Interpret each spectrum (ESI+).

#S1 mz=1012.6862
116.0432 (1)  224.1500 (4) [C9H22NO5+]  225.1547 (1)  262.1275 (1) [C11H20NO6+]  376.1985 (1)  419.2740 (4) [C32H35+]  420.2750 (1)  503.3031 (1) [C32H41NO4+•]  616.3936 (5)  617.3995 (1)  670.5750 (1) [C43H76NO4+]  695.4608 (1) [C38H65NO10+•]  696.4595 (1) [C38H67NO8P+]  697.4767 (1) [C38H67NO10+•]  707.2621 (1)  732.3049 (1)  733.3036 (1)  1012.6862 (100)
Identity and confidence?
Tentative composition C55H99NO13P+. RT 396 s.

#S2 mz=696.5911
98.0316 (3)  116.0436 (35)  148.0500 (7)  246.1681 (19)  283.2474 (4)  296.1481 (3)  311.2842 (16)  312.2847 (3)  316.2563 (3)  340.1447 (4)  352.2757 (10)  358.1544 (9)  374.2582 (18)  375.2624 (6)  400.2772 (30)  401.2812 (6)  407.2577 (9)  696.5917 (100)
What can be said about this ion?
Fragments with one fitting formula: 148.0500 C7H6N3O+. No formula scored well. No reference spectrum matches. RT 476 s.

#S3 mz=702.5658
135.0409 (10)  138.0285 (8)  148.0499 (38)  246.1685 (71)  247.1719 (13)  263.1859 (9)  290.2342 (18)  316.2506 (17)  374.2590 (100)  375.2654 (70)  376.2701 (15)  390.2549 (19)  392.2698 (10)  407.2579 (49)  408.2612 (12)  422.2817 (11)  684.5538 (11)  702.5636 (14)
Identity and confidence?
Losses from the precursor: H2O to 684.5538. Fragments with one fitting formula: 148.0499 C7H6N3O+. No formula scored well. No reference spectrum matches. RT 476 s.

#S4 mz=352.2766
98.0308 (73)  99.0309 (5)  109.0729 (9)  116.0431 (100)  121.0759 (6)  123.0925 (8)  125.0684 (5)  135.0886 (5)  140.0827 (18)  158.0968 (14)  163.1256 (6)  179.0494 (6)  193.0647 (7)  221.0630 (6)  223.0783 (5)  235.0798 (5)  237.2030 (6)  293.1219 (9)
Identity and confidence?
Fragments with one fitting formula: 158.0968 C11H12N+, 121.0759 C7H9N2+. No formula scored well. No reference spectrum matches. RT 522 s.

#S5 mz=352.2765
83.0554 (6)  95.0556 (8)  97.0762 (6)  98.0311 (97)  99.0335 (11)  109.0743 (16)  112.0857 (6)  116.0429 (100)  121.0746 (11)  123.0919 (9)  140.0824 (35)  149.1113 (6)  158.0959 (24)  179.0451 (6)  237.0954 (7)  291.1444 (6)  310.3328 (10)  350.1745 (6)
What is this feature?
Fragments with one fitting formula: 123.0919 C7H11N2+, 97.0762 C5H9N2+. No formula scored well. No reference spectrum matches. RT 558 s.

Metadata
Sample origin: Moorena bouillonii
Instrument: impact HD
Shrimp association: shrimp
Extract: dichloromethane-methanol (2:1)
Material: cyanobacterial biomass
Setting: Lakshadweep Islands
Latitude and longitude as deposited: 10.57 N, 72.63 E
Data set: Moorena bouillonii extracts
MassIVE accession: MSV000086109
